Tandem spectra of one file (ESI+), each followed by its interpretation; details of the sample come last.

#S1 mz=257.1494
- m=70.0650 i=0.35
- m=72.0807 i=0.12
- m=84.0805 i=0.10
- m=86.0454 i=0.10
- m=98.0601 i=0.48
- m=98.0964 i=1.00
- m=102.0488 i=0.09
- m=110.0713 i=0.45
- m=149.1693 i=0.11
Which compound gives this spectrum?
Ion C12H21N2O4+, likely [M+H]+ of C12H20N2O4; structure open. Likely class: Carboxylic acids and derivatives. RT = 728 s Collision energy 50.
Chance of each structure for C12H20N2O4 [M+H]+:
  CCC(C)C(NC(=O)CN1CCCC1=O)C(=O)O (0.10)
  CC(C)CC(NC(=O)C1CCCN1C=O)C(=O)O (in silico) (0.06)
  CCC(C)C(NC(=O)C1CCCN1C=O)C(=O)O (in silico) (0.05)
  CC(C)CC(NC(=O)CN1CCCC1=O)C(=O)O (0.03)
  none of these (0.76)
Assigned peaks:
  70.0650 C4H8N+
  72.0807 C4H10N+
  84.0805 C5H10N+
  98.0601 C5H8NO+
  98.0964 C6H12N+

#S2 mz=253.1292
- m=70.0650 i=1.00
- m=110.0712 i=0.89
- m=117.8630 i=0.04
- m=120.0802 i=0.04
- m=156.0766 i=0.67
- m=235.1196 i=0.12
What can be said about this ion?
Likely Pro-His, O=C(O)C(Cc1cnc[nH]1)NC(=O)C1CCCN1 or a close isomer (C11H16N4O3, [M+H]+). Likely class: Carboxylic acids and derivatives. RT = 731 s Collision energy 50.
Chance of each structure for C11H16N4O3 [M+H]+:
  Pro-His, O=C(O)C(Cc1cnc[nH]1)NC(=O)C1CCCN1 (0.78)
  none of these (0.22)
Assigned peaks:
  70.0650 C4H8N+
  110.0712 C5H8N3+
  156.0766 C6H10N3O2+
  235.1196 C11H15N4O2+

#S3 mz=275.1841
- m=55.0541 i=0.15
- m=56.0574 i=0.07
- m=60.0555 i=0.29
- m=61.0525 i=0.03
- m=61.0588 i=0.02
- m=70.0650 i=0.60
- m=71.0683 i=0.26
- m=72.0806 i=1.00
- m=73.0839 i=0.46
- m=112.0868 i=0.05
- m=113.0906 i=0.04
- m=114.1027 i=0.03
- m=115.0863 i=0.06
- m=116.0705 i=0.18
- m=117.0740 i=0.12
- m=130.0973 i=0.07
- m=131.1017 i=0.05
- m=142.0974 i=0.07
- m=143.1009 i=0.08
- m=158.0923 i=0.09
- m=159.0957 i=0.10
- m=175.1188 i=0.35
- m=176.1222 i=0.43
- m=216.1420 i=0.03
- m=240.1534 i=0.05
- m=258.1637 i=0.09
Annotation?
Fragments with one fitting formula: 158.0923 C6H12N3O2+, 142.0974 C6H12N3O+, 130.0973 C5H12N3O+, 115.0863 C5H11N2O+, 112.0868 C5H10N3+, 72.0806 C4H10N+, 70.0650 C4H8N+, 55.0541 C4H7+. The spectrum may be mixed. RT = 731 s Collision energy 50.

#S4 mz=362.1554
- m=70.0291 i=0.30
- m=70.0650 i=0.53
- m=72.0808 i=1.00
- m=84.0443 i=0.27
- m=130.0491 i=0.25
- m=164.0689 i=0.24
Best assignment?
Ion C14H24N3O8+, likely [M+H]+ of C14H23N3O8; structure open. A better scan would help confirm this. RT = 729 s Collision energy 50.
Chance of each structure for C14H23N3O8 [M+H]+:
  Val-Asp-Glu, CC(C)C(N)C(=O)NC(CC(=O)O)C(=O)NC(CCC(=O)O)C(=O)O (0.31)
  Val-Glu-Asp, CC(C)C(N)C(=O)NC(CCC(=O)O)C(=O)NC(CC(=O)O)C(=O)O (0.03)
  none of these (0.66)
Assigned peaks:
  70.0291 C3H4NO+
  70.0650 C4H8N+
  72.0808 C4H10N+
  84.0443 C4H6NO+
  130.0491 C5H8NO3+

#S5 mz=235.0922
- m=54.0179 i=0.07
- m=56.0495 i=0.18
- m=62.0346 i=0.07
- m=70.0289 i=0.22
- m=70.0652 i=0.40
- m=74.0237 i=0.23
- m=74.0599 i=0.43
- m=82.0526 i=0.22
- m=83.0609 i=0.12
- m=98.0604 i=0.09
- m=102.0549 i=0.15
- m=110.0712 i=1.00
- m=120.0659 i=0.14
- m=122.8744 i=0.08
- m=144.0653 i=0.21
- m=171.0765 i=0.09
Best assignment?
Ion C8H15N2O6+, likely [M+H]+ of C8H14N2O6; structure open. RT = 727 s Collision energy 50.
Chance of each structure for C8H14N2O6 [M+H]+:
  beta-aspartyl-threonine, CC(O)C(NC(=O)CC(N)C(=O)O)C(=O)O (0.35)
  aspartylthreonine, CC(O)C(NC(=O)C(N)CC(=O)O)C(=O)O (0.06)
  none of these (0.59)
Assigned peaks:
  56.0495 C3H6N+
  70.0289 C3H4NO+
  70.0652 C4H8N+
  74.0237 C2H4NO2+
  74.0599 C3H8NO+
  83.0609 C4H7N2+
  98.0604 C5H8NO+
  102.0549 C4H8NO2+
  120.0659 C4H10NO3+
  144.0653 C6H10NO3+
  171.0765 C7H11N2O3+

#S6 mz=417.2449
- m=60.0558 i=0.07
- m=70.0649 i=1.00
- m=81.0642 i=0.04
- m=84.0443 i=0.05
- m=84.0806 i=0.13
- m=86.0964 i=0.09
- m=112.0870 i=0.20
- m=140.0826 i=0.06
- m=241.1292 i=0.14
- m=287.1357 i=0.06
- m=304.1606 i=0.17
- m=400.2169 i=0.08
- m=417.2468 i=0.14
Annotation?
Tentatively Arg-Glu-Ile, CCC(C)C(NC(=O)C(CCC(=O)O)NC(=O)C(N)CCCN=C(N)N)C(=O)O or a related isomer (C17H32N6O6, [M+H]+). Likely class: Polypeptides. RT = 731 s Collision energy 50.
Chance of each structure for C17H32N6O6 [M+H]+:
  Arg-Glu-Ile, CCC(C)C(NC(=O)C(CCC(=O)O)NC(=O)C(N)CCCN=C(N)N)C(=O)O (0.18)
  Arg-Glu-Leu, CC(C)CC(NC(=O)C(CCC(=O)O)NC(=O)C(N)CCCN=C(N)N)C(=O)O (0.11)
  none of these (0.71)
Assigned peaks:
  70.0649 C4H8N+
  84.0443 C4H6NO+
  84.0806 C5H10N+
  86.0964 C5H12N+
  112.0870 C5H10N3+
  140.0826 C6H10N3O+
  241.1292 C10H17N4O3+
  287.1357 C11H19N4O5+
  304.1606 C11H22N5O5+
  417.2468 C17H33N6O6+ precursor

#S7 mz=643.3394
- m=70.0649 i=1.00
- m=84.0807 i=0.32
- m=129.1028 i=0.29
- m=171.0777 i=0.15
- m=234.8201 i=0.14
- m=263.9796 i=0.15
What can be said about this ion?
Ion formula C27H47N8O10+; adduct and structure open. Likely class: Polypeptides. A better scan would help confirm this. RT = 730 s Collision energy 50.
Assigned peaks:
  70.0649 C4H8N+
  84.0807 C5H10N+
  129.1028 C6H13N2O+

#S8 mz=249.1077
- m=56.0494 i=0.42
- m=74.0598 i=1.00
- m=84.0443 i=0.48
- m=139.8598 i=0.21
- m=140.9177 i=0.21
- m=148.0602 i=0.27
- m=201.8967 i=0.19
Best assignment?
Tentatively Thr-Glu, CC(O)C(N)C(=O)NC(CCC(=O)O)C(=O)O or a related isomer (C9H16N2O6, [M+H]+). Likely class: Carboxylic acids and derivatives. RT = 731 s Collision energy 50.
Chance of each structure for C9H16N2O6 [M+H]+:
  Thr-Glu, CC(O)C(N)C(=O)NC(CCC(=O)O)C(=O)O (0.69)
  none of these (0.31)
Assigned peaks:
  56.0494 C3H6N+
  74.0598 C3H8NO+
  84.0443 C4H6NO+
  148.0602 C5H10NO4+

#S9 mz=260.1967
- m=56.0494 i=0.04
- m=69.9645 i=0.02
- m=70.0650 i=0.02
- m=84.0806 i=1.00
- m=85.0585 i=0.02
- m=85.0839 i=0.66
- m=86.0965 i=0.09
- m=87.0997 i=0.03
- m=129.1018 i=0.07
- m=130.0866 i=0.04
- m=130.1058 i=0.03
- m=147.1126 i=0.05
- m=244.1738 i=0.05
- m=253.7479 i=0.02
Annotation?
Tentatively H-Lys-Leu-OH, CC(C)CC(NC(=O)C(N)CCCCN)C(=O)O or a related isomer (C12H25N3O3, [M+H]+). Likely class: Carboxylic acids and derivatives. RT = 728 s Collision energy 50.
Assigned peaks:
  56.0494 C3H6N+
  84.0806 C5H10N+
  86.0965 C5H12N+
  129.1018 C6H13N2O+
  147.1126 C6H15N2O2+

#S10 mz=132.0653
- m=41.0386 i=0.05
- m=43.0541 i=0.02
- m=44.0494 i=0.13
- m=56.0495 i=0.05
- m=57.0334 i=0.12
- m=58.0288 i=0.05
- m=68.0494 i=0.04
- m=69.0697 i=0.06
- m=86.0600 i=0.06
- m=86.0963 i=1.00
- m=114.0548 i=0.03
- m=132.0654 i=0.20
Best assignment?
Ion formula C5H10NO3+; adduct and structure open. Some main peaks are unassigned, so the spectrum may be mixed. The spectrum may be mixed. RT = 731 s Collision energy 50.

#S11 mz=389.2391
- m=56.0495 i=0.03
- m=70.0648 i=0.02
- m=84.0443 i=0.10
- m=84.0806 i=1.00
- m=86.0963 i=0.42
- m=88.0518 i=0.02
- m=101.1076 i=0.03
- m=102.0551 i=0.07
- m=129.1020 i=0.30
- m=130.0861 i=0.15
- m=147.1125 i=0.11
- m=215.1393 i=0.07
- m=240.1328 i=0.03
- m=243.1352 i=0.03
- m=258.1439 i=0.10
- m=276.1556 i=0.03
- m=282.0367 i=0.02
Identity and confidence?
Tentatively Lys-Ile-Glu, CCC(C)C(NC(=O)C(N)CCCCN)C(=O)NC(CCC(=O)O)C(=O)O or a related isomer (C17H32N4O6, [M+H]+). Likely class: Polypeptides. RT = 730 s Collision energy 50.
Chance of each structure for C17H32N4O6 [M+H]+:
  Lys-Ile-Glu, CCC(C)C(NC(=O)C(N)CCCCN)C(=O)NC(CCC(=O)O)C(=O)O (0.30)
  Lys-Leu-Glu, CC(C)CC(NC(=O)C(N)CCCCN)C(=O)NC(CCC(=O)O)C(=O)O (0.11)
  none of these (0.59)
Assigned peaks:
  84.0443 C4H6NO+
  84.0806 C5H10N+
  86.0963 C5H12N+
  102.0551 C4H8NO2+
  129.1020 C6H13N2O+
  130.0861 C6H12NO2+
  147.1125 C6H15N2O2+
  215.1393 C10H19N2O3+
  258.1439 C11H20N3O4+

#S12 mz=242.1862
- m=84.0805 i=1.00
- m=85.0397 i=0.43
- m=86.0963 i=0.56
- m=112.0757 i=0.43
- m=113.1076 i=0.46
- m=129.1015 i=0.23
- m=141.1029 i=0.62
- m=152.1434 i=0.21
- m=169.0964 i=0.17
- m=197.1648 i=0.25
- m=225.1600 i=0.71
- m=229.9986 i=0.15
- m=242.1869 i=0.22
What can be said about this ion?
Ion C12H24N3O2+, likely [M+H]+ of C12H23N3O2; structure open. RT = 730 s Collision energy 50.
Chance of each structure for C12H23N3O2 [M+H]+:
  3-(4-aminobutyl)-6-(2-methylpropyl)piperazine-2,5-dione, CC(C)CC1NC(=O)C(CCCCN)NC1=O (0.23)
  3-(4-aminobutyl)-6-[(2S)-butan-2-yl]piperazine-2,5-dione, CCC(C)C1NC(=O)C(CCCCN)NC1=O (in silico) (0.04)
  none of these (0.73)
Assigned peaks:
  84.0805 C5H10N+
  85.0397 C3H5N2O+
  86.0963 C5H12N+
  112.0757 C6H10NO+
  113.1076 C6H13N2+
  129.1015 C6H13N2O+
  141.1029 C7H13N2O+
  152.1434 C10H18N+
  169.0964 C8H13N2O2+
  197.1648 C11H21N2O+
  225.1600 C12H21N2O2+
  242.1869 C12H24N3O2+ precursor

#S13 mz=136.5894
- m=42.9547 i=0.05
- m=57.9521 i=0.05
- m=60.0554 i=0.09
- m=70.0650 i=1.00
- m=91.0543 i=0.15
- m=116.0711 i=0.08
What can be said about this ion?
Not annotated. RT = 729 s Collision energy 50.

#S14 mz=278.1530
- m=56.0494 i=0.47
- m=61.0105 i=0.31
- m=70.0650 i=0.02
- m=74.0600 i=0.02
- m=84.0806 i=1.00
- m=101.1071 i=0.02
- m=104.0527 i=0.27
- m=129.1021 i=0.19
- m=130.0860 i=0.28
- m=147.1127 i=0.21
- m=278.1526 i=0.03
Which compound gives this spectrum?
Tentatively methionyllysine, CSCCC(N)C(=O)NC(CCCCN)C(=O)O or a related isomer (C11H23N3O3S, [M+H]+). Likely class: Carboxylic acids and derivatives. RT = 729 s Collision energy 50.
Chance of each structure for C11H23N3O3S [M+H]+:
  methionyllysine, CSCCC(N)C(=O)NC(CCCCN)C(=O)O (0.66)
  none of these (0.34)
Assigned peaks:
  56.0494 C3H6N+
  61.0105 C2H5S+
  84.0806 C5H10N+
  104.0527 C4H10NS+
  129.1021 C6H13N2O+
  130.0860 C6H12NO2+
  147.1127 C6H15N2O2+
  278.1526 C11H24N3O3S+ precursor

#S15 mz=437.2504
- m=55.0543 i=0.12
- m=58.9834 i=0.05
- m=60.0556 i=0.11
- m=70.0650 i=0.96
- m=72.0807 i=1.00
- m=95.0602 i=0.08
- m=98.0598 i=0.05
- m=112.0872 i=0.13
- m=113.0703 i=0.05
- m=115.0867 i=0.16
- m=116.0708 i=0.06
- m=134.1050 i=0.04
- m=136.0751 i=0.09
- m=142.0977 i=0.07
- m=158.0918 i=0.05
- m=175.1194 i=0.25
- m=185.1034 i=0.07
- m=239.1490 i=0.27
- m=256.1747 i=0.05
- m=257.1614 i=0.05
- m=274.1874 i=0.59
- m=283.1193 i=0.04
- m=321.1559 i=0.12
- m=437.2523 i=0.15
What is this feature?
Tentatively Val-Arg-Tyr, CC(C)C(N)C(=O)NC(CCCN=C(N)N)C(=O)NC(Cc1ccc(O)cc1)C(=O)O or a related isomer (C20H32N6O5, [M+H]+). Likely class: Polypeptides. RT = 728 s Collision energy 50.
Chance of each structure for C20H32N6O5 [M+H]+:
  Val-Arg-Tyr, CC(C)C(N)C(=O)NC(CCCN=C(N)N)C(=O)NC(Cc1ccc(O)cc1)C(=O)O (0.29)
  none of these (0.71)
Assigned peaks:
  55.0543 C4H7+
  70.0650 C4H8N+
  72.0807 C4H10N+
  95.0602 C5H7N2+
  98.0598 C5H8NO+
  112.0872 C5H10N3+
  113.0703 C5H9N2O+
  115.0867 C5H11N2O+
  116.0708 C5H10NO2+
  136.0751 C8H10NO+
  142.0977 C6H12N3O+
  158.0918 C6H12N3O2+
  175.1194 C6H15N4O2+
  185.1034 C7H13N4O2+
  257.1614 C11H21N4O3+
  274.1874 C11H24N5O3+
  321.1559 C15H21N4O4+
  437.2523 C20H33N6O5+ precursor

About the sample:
Organism or sample type: Escherichia coli
Acquired on: Thermo Orbitrap Exploris 240
Dose: 4x MIC
Strain: clinical isolate
Time: 4 h
Material: culture supernatant
Title: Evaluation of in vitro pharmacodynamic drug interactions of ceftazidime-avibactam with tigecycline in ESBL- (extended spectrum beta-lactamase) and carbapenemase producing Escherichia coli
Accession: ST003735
